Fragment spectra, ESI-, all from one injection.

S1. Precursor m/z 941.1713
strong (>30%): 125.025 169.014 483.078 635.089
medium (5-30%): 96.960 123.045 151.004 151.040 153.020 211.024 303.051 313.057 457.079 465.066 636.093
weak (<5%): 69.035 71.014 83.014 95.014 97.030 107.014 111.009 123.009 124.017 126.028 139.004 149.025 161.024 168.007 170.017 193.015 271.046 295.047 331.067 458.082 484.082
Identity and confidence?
Small ions: 125.025 C6H5O3-, 123.045 C7H7O2-. Formula: undetermined. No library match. Collision energy 27.5.

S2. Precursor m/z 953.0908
strong (>30%): 300.999
medium (5-30%): 125.025 [C6H5O3-] 169.015 [C7H5O5-] 175.040 [C10H7O3-] 193.014 [C9H5O5-] 203.035 [C11H7O4-] 205.051 [C11H9O4-] 229.014 231.030 [C12H7O5-] 247.025 [C12H7O6-] 275.020 [C13H7O7-] 302.003 319.010 337.020 [C14H9O10-] 953.093 [C41H29O27- (precursor)]
weak (<5%): 137.025 147.046 149.025 159.045 [C10H7O2-] 177.020 177.056 185.024 187.040 191.035 201.019 205.015 221.046 245.009 249.041 [C12H9O6-] 257.009 273.004 283.996 293.031 [C13H9O8-] 299.992 463.052 481.062
Best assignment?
[M-H]- of C41H30O27; a weak lead is O=C(O)CC1C(=O)Oc2c(O)c(O)cc3c2C1C(O)C(=O)OC1C2COC(=O)c4cc(O)c(O)c(O)c4-c4c(cc(O)c(O)c4O)C(=O)OC1C(OC3=O)C(OC(=O)c1cc(O)c(O)c(O)c1)O2 or something close to it. Collision energy 27.5.

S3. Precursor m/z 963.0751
strong (>30%): 270.989 273.004 298.984 300.999
medium (5-30%): 145.030 [C9H5O2-] 161.024 [C9H5O3-] 171.009 173.024 187.004 189.020 201.020 214.999 217.014 226.999 229.014 242.994 245.009 247.025 [C12H7O6-] 261.004 271.993 275.020 [C13H7O7-] 286.984 299.990 316.994
weak (<5%): 117.035 123.009 125.025 133.030 [C8H5O2-] 199.004 216.006 231.029 244.001 257.009 274.010 291.014 [C13H7O8-] 913.044
What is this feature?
Likely formula C42H28O27 ([M-H]-, ion C42H27O27-). Collision energy 27.5.

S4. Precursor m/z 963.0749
strong (>30%): 270.989 273.004 298.984 300.999
medium (5-30%): 145.030 [C9H5O2-] 161.025 [C9H5O3-] 171.009 173.025 187.004 189.019 201.020 214.999 217.014 226.999 229.014 242.994 245.009 247.025 [C12H7O6-] 257.010 261.004 271.993 275.020 [C13H7O7-] 299.990 302.002 316.994 349.020
weak (<5%): 123.009 163.040 [C9H7O3-] 190.027 199.004 200.011 216.006 231.030 [C12H7O5-] 244.001 274.009 913.039 [C41H21O25-]
Best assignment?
Likely formula C42H28O27 ([M-H]-, ion C42H27O27-). Class: Tannins. Collision energy 27.5.

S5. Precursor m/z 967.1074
strong (>30%): 300.999
medium (5-30%): 229.015 245.009 257.009 273.004 275.020 [C13H7O7-] 299.992 302.003 463.053 [C20H15O13-] 935.080 [C41H27O26-]
weak (<5%): 125.025 145.030 161.025 163.041 169.015 173.024 175.041 185.025 189.019 191.035 201.020 203.035 217.014 231.030 247.025 [C12H7O6-] 249.040 258.016 270.989 274.012 276.024 283.996 298.984 303.005 343.010 765.057 936.088
What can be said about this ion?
[M-H]- of C42H32O27; a weak lead is O=COCC1C(=O)OC2C3COC(=O)c4cc(O)c(O)c(O)c4-c4c(cc(O)c(O)c4O)C(=O)COC2C(OC(=O)c2cc(O)c(O)c4c2C1C(O)C(=O)O4)C(OC(=O)c1cc(O)c(O)c(O)c1)O3 or something close to it. Collision energy 27.5.

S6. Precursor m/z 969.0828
strong (>30%): 300.999
medium (5-30%): 163.040 [C9H7O3-] 173.025 175.041 [C10H7O3-] 189.020 201.020 203.036 [C11H7O4-] 217.014 229.014 231.029 [C12H7O5-] 245.009 247.025 [C12H7O6-] 257.010 270.989 273.005 275.020 [C13H7O7-] 276.023 298.984 299.991 302.003 303.005 937.081
weak (<5%): 123.009 125.025 [C6H5O3-] 145.030 [C9H5O2-] 147.045 161.025 [C9H5O3-] 169.015 [C7H5O5-] 185.025 191.035 [C10H7O4-] 193.014 249.040 [C12H9O6-] 274.009 283.997 337.020 [C14H9O10-] 915.048
Annotation?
Likely formula C41H30O28 ([M-H]-, ion C41H29O28-). Collision energy 27.5.
Structure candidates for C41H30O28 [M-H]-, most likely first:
  O=C(O)C=C(C(=O)OC1C2COC(=O)c3cc(O)c(O)c(O)c3-c3c(cc(O)c(O)c3O)C(=O)OC1C(O)C(OC(=O)c1cc(O)c(O)c(O)c1)O2)C1c2c(cc(O)c(O)c2O)C(=O)OC1C(=O)O (0.08)
  O=C1CC2(O)OC(=O)C(OC1=O)C2c1c(C(=O)OC2C(OC(=O)c3cc(O)c(O)c(O)c3)OC3COC(=O)c4cc(O)c(O)c(O)c4-c4c(cc(O)c(O)c4O)C(=O)OC2C3O)cc(O)c(O)c1O (0.04)
  other (0.88)

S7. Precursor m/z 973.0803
strong (>30%): 245.009 247.025 [C12H7O6-] 273.004 298.984 300.999
medium (5-30%): 69.061 69.065 95.014 [C5H3O2-] 125.025 [C6H5O3-] 145.030 [C9H5O2-] 161.025 [C9H5O3-] 163.040 [C9H7O3-] 169.015 [C7H5O5-] 173.025 175.040 [C10H7O3-] 177.019 [C9H5O4-] 189.020 190.027 191.035 [C10H7O4-] 201.019 203.035 [C11H7O4-] 217.014 219.030 [C11H7O5-] 229.014 231.031 242.993 249.041 [C12H9O6-] 257.010 270.989 275.020 [C13H7O7-] 291.016 [C13H7O8-] 299.990 302.003 453.068 [C19H17O13-] 735.054 755.071
Annotation?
Best ion formula, uncertain: C40H29O29-. Collision energy 27.5.

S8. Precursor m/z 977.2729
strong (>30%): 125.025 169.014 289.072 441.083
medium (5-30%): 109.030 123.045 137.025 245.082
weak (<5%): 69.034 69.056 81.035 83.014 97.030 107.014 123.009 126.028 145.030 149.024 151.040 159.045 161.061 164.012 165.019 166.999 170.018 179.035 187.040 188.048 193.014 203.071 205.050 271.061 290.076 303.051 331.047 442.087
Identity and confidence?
Small ions: 125.025 C6H5O3-, 123.045 C7H7O2-, 109.030 C6H5O2-. Formula: undetermined. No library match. Collision energy 27.5.

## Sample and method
Organism listed for the study: Persicaria chinensis
Mass spectrometer: Q Exactive
Project: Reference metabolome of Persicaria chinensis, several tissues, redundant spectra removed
